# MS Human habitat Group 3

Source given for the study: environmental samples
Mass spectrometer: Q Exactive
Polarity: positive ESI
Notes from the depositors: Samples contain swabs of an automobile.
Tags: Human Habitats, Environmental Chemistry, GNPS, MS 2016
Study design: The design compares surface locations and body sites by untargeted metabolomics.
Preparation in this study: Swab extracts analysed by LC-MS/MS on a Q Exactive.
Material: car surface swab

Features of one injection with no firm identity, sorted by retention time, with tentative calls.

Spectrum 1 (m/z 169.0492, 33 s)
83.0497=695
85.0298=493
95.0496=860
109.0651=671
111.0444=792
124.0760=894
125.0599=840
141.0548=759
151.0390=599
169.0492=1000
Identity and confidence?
The ion at 85.0298 would be the monomer if this is a proton-bound dimer. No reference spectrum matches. Formula: undetermined. Precursor loses CO to 141.0548, CO2 to 125.0599, C2H2O3 to 95.0496, C3H2O3 to 83.0497. Small ions: 125.0599 C7H9O2+, 111.0444 C6H7O2+, 109.0651 C7H9O+, 95.0496 C6H7O+, 83.0497 C5H7O+.

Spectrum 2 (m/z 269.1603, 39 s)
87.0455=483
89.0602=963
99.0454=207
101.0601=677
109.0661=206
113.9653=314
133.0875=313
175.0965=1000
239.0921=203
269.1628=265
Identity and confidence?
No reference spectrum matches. Tentative formulas, best first: C11H25O7+ (31% of fragment height). Small ions: 89.0602 C4H9O2+.

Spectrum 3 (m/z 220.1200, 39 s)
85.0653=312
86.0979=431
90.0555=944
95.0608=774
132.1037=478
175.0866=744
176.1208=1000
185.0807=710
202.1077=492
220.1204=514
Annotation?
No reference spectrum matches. Formula: undetermined. Small ions: 95.0608 C5H7N2+, 90.0555 C3H8NO2+, 85.0653 C5H9O+.

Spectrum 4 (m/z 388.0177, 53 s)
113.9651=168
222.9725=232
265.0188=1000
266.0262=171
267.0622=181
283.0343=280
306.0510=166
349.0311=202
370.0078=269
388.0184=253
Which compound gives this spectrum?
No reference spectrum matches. Tentative formulas, best first: C14H15ClN3O4S2+ (85% of fragment height). Precursor loses H2O to 370.0078.

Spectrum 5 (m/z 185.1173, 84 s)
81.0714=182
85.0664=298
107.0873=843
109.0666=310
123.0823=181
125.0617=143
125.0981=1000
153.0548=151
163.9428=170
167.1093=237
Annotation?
Composition C10H17O3+; not identified further. A better scan would help confirm this. Some main peaks are unassigned, so the spectrum may be mixed.

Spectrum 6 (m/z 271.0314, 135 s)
92.0500=123 = C6H6N+
108.0447=309 = C6H6NO+
135.0804=116
156.0113=1000 = C6H6NO2S+
165.0699=103
183.0830=114
193.1250=102
211.0784=141
235.1326=100
271.0322=151 = C9H11N4O2S2+ precursor
What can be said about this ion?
Tentatively sulfamethizole, Cc1nnc(NS(=O)(=O)c2ccc(N)cc2)s1 (C9H10N4O2S2, [M+H]+). Likely class: Benzene and substituted derivatives. Confidence 0.63.
Possible structures for C9H10N4O2S2 [M+H]+ (probability): sulfamethizole, Cc1nnc(NS(=O)(=O)c2ccc(N)cc2)s1: 0.63 | Cc1nsc(NS(=O)(=O)c2ccc(N)cc2)n1: 0.05 | not listed: 0.32

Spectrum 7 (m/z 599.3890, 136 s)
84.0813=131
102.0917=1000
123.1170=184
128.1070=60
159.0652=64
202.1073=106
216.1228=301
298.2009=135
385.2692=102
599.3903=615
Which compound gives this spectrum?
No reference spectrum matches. Tentative formulas, best first: C31H55N2O9+ (90% of fragment height). Small ions: 123.1170 C9H15+, 102.0917 C5H12NO+, 84.0813 C5H10N+.

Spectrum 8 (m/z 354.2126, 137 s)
87.0446=297 = C4H7O2+
89.0238=121 = C3H5O3+
89.0602=224 = C4H9O2+
99.0446=83 = C5H7O2+
109.0651=80 = C7H9O+
123.0441=87 = C7H7O2+
133.0859=162
204.1130=75
222.1240=117
354.2147=1000 = C15H32NO8+ precursor
What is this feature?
Best ion formula, uncertain: C15H32NO8+. This ion alone may not settle the call. Confidence 0.89.

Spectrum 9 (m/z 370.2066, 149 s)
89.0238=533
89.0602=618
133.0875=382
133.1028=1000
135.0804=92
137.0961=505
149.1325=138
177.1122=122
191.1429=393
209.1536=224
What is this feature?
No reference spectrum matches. Formula: undetermined. Small ions: 149.1325 C11H17+, 89.0602 C4H9O2+, 89.0238 C3H5O3+.

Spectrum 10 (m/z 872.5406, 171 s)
87.0446=237 = C4H7O2+
89.0602=1000 = C4H9O2+ from *CCOCCO
90.0636=42
131.0704=50 = C6H11O3+
133.0860=616
134.0893=46
177.1120=177 = C8H17O4+ from *CCOCCOCCOCCO
What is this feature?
Likely OCCOCCOCCOCCOCCOCCOCCOCCOCCOCCOCCOCCOCCOCCOCCOCCOCCOCCOCCO (C38H78O20, [M+NH4]+). Likely class: Organooxygen compounds. Confidence 0.73.
Possible structures for C38H78O20 [M+NH4]+ (probability): OCCOCCOCCOCCOCCOCCOCCOCCOCCOCCOCCOCCOCCOCCOCCOCCOCCOCCOCCO: 0.73 | not listed: 0.27

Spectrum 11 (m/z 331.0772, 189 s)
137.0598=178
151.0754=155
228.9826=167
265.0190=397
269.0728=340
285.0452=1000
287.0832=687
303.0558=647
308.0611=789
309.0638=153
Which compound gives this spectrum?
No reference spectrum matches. Formula: undetermined.

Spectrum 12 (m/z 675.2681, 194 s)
89.0603=70 = C4H9O2+
125.0601=47 = C7H9O2+
133.0859=40
137.0597=117 = C8H9O2+
151.0390=1000 = C8H7O3+
152.0423=95
163.0753=49 = C10H11O2+
169.0495=116 = C8H9O4+
181.0496=46 = C9H9O4+
313.0915=85 = C14H17O8+
What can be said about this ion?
Tentatively COc1cc(CC(CO)C(CO)Cc2ccc(OC3OC(COC(=O)c4ccc(O)c(OC)c4)C(O)C(O)C3O)c(OC)c2)ccc1O or a related isomer (C34H42O14, [M+H]+). Likely class: Lignan glycosides. Confidence 0.52.
Possible structures for C34H42O14 [M+H]+ (probability): COc1cc(CC(CO)C(CO)Cc2ccc(OC3OC(COC(=O)c4ccc(O)c(OC)c4)C(O)C(O)C3O)c(OC)c2)ccc1O: 0.41 | not listed: 0.59

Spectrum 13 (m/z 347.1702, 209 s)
76.0399=43
101.0600=97 = C5H9O2+
111.0443=161 = C6H7O2+
129.0547=132 = C6H9O3+
147.0651=59 = C6H11O4+
201.1120=1000 = C10H17O4+
202.1153=135
What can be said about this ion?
C16H27O8+; most likely C16H26O8 as [M+H]+. No structure assigned. Confidence 0.89.
Possible structures for C16H26O8 [M+H]+ (probability): 6-[4-(5-carboxypentanoyloxy)butoxy]-6-oxohexanoic acid, O=C(O)CCCCC(=O)OCCCCOC(=O)CCCCC(=O)O: 0.46 | 6-[3-(5-carboxypentanoyloxy)butoxy]-6-oxohexanoic acid, CC(CCOC(=O)CCCCC(=O)O)OC(=O)CCCCC(=O)O: 0.15 | CC(COC(=O)CCCCC(=O)O)COC(=O)CCCCC(=O)O: 0.05 | not listed: 0.34

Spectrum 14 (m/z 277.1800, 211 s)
93.0704=522 = C7H9+
95.0860=493 = C7H11+
105.0702=406 = C8H9+
107.0858=413 = C8H11+
109.1015=442 = C8H13+
131.0856=599 = C10H11+
133.1029=375
145.1012=511 = C11H13+
173.0960=401 = C12H13O+
191.1095=1000
What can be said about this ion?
Composition C17H25O3+; not identified further. Confidence 0.99.

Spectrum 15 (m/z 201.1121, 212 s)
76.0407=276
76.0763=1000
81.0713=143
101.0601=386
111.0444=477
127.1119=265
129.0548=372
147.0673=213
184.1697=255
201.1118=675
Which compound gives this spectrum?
Best ion formula, uncertain: C10H17O4+.

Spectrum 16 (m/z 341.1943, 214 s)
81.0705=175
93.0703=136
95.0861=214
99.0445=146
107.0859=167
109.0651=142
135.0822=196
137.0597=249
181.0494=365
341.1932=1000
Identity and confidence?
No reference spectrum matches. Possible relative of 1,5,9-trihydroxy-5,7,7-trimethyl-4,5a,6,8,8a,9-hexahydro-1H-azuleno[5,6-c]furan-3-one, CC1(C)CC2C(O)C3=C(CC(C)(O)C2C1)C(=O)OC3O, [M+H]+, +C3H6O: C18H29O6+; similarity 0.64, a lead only. Tentative formulas, best first: C18H29O6+ (85% of fragment height). Small ions: 109.0651 C7H9O+, 107.0859 C8H11+, 99.0445 C5H7O2+, 95.0861 C7H11+, 93.0703 C7H9+, 81.0705 C6H9+.

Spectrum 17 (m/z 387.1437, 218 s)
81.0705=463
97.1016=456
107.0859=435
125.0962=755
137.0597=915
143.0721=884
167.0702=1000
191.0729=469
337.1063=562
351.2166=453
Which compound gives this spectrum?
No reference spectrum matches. Formula: undetermined. Small ions: 107.0859 C8H11+, 97.1016 C7H13+, 81.0705 C6H9+.

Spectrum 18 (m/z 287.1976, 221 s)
81.0704=86 = C6H9+
83.0860=1000 = C6H11+
101.0964=451 = C6H13O+
119.1068=544 = C6H15O2+
126.0914=91 = C7H12NO+
143.1178=918 = C7H15N2O+
149.1323=110 = C11H17+
231.1588=109 = C12H23O4+ (C2H4N2 lost)
243.2062=145 = C13H27N2O2+ (CO2 lost)
287.1964=246 = C14H27N2O4+ precursor
What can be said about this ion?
C14H27N2O4+; most likely C14H26N2O4 as [M+H]+. No structure assigned. Confidence 0.71.

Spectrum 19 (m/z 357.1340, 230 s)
81.0704=251 = C6H9+
95.0860=1000 = C7H11+
97.1016=336 = C7H13+
107.0858=362 = C8H11+
125.0961=454 = C8H13O+
137.0597=443 = C8H9O2+
256.2271=317
307.0952=317
325.1060=272
357.1316=253 = C20H21O6+ precursor
What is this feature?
C20H21O6+; most likely C20H20O6 as [M+H]+. No structure assigned. Confidence 0.74.
Possible structures for C20H20O6 [M+H]+ (probability): Pluviatilol, COc1cc(C2OCC3C(c4ccc5c(c4)OCO5)OCC23)ccc1O: 0.21 | Conidendrin, COc1cc(C2c3cc(O)c(OC)cc3CC3C(=O)OCC32)ccc1O: 0.18 | Balanophonin, COc1cc(C2Oc3c(OC)cc(C=CC=O)cc3C2CO)ccc1O: 0.09 | Pluviatolide, COc1cc(CC2C(=O)OCC2Cc2ccc3c(c2)OCO3)ccc1O: 0.05 | Cubebin, OC1OCC(Cc2ccc3c(c2)OCO3)C1Cc1ccc2c(c1)OCO2: 0.04 | not listed: 0.43

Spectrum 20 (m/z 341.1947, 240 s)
81.0705=415 = C6H9+
95.0860=535 = C7H11+
107.0859=354 = C8H11+
137.0598=393 = C8H9O2+
238.2164=344
287.1639=365 = C18H23O3+ (3 H2O lost)
297.1041=539
305.1748=1000 = C18H25O4+ (2 H2O lost)
323.1851=475 = C18H27O5+ (H2O lost)
341.1949=411 = C18H29O6+ precursor
What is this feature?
C18H29O6+; most likely C18H28O6 as [M+H]+. No structure assigned. Confidence 0.78.

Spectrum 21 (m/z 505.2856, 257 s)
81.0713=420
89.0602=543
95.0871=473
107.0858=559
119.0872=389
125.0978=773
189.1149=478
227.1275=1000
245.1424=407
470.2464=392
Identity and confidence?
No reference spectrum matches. Formula: undetermined. Small ions: 107.0858 C8H11+, 89.0602 C4H9O2+.

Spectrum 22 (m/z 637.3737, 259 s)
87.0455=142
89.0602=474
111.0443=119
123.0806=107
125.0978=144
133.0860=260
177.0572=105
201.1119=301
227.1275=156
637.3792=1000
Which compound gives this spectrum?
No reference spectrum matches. Formula: undetermined. Small ions: 123.0806 C8H11O+, 111.0443 C6H7O2+, 89.0602 C4H9O2+.

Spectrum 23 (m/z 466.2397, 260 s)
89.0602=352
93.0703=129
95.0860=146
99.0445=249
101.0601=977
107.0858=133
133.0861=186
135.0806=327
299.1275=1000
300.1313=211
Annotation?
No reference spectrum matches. Formula: undetermined. Small ions: 107.0858 C8H11+, 101.0601 C5H9O2+, 99.0445 C5H7O2+, 95.0860 C7H11+, 93.0703 C7H9+, 89.0602 C4H9O2+.

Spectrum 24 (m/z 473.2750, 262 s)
83.0498=239 = C5H7O+
93.0714=202
95.0860=205 = C7H11+
101.0613=314
111.0443=693 = C6H7O2+
125.0964=203 = C8H13O+
129.0563=439
183.1017=202 = C10H15O3+
201.1120=1000 = C10H17O4+
401.2162=342 = C20H33O8+ (C4H8O lost)
What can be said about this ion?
Best ion formula, uncertain: C24H41O9+. Confidence 0.67.

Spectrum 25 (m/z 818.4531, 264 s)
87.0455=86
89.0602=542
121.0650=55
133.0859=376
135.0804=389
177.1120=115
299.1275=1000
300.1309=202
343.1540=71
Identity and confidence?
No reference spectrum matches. Formula: undetermined. Small ions: 121.0650 C8H9O+, 89.0602 C4H9O2+.

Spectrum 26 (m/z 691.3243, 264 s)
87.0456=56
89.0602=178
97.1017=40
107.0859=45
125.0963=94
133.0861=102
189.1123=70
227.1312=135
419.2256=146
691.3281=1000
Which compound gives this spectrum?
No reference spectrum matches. Formula: undetermined. Small ions: 125.0963 C8H13O+, 107.0859 C8H11+, 97.1017 C7H13+, 89.0602 C4H9O2+.

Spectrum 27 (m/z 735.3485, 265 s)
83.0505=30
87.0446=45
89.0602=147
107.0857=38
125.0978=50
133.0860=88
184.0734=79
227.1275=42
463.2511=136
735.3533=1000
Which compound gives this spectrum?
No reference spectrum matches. Formula: undetermined. Small ions: 107.0857 C8H11+, 89.0602 C4H9O2+, 87.0446 C4H7O2+.

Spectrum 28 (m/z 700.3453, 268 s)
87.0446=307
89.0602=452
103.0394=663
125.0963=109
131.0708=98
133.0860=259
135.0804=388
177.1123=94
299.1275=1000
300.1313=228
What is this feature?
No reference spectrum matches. Formula: undetermined. Small ions: 131.0708 C6H11O3+, 125.0963 C8H13O+, 103.0394 C4H7O3+, 89.0602 C4H9O2+, 87.0446 C4H7O2+.

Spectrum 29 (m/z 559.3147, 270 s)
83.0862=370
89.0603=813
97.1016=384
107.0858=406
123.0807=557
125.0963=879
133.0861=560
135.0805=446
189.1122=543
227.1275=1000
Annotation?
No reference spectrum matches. Formula: undetermined. Small ions: 125.0963 C8H13O+, 123.0807 C8H11O+, 107.0858 C8H11+, 97.1016 C7H13+, 89.0603 C4H9O2+, 83.0862 C6H11+.

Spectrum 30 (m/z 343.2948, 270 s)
81.0705=55 = C6H9+
95.0860=68 = C7H11+
107.0859=42 = C8H11+
109.1015=54 = C8H13+
121.1012=45 = C9H13+
226.2164=91 = C14H28NO+
240.2320=1000 = C15H30NO+
241.2353=205
273.1846=65
291.1952=99
Identity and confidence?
Composition C19H39N2O3+; not identified further. A better scan would help confirm this. Confidence 0.94.

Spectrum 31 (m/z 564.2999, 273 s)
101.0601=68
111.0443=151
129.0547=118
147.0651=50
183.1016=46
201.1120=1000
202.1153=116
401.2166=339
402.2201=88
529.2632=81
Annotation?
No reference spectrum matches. Formula: undetermined. Small ions: 111.0443 C6H7O2+, 101.0601 C5H9O2+.

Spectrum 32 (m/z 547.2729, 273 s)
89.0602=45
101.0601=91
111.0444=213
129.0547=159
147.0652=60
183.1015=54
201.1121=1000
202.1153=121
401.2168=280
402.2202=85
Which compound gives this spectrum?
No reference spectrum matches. Formula: undetermined. Precursor loses C6H10O4 to 401.2168. Small ions: 111.0444 C6H7O2+, 101.0601 C5H9O2+.

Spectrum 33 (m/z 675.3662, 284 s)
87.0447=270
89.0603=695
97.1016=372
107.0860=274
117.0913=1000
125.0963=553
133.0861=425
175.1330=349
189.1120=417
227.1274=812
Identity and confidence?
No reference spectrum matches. Formula: undetermined. Small ions: 125.0963 C8H13O+, 117.0913 C6H13O2+, 107.0860 C8H11+, 97.1016 C7H13+, 89.0603 C4H9O2+, 87.0447 C4H7O2+.

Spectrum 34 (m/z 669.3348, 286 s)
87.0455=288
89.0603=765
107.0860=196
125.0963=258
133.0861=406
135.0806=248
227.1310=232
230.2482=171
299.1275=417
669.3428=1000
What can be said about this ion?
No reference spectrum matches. Formula: undetermined. Small ions: 125.0963 C8H13O+, 107.0860 C8H11+, 89.0603 C4H9O2+.
